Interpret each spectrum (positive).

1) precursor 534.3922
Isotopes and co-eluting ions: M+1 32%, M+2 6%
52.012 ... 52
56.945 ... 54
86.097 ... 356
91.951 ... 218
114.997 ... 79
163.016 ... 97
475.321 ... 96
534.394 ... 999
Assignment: Ion formula probably C28H57NO6P+. This ion alone may not settle the call. RT 4.8 min. Collision energy 27.5.
Fragment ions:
- 86.097 C5H12N+
- 163.016 C5H8O4P+
- 475.321 C25H48O6P+ (loss of C3H9N)
- 534.394 precursor

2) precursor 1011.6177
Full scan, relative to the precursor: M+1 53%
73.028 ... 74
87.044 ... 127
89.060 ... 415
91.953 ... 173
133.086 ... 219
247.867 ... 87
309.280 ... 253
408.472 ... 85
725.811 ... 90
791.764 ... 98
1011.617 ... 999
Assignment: By mass alone: 89.060 C4H9O2+, 87.044 C4H7O2+, 73.028 C3H5O2+. RT 5.1 min. Collision energy 27.5.

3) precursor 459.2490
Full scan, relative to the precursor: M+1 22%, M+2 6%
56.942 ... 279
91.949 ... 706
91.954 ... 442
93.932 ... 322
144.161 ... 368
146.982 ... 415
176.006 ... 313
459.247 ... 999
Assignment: Ion formula probably C21H41NaO7P+. Some main peaks are unassigned, so the spectrum may be mixed. RT 4.8 min. Collision energy 27.5.

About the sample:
Sample origin: Mus musculus
Instrument: Thermo Q Exactive Orbitrap
Medium: high-fat diet
Material: blood plasma
Treatment: vehicle
Run details: diet: HFD; sample source: Plasma; chromatography: Reversed phase; Thermo Acclaim C30 (150 x 2.1mm,3um)
Data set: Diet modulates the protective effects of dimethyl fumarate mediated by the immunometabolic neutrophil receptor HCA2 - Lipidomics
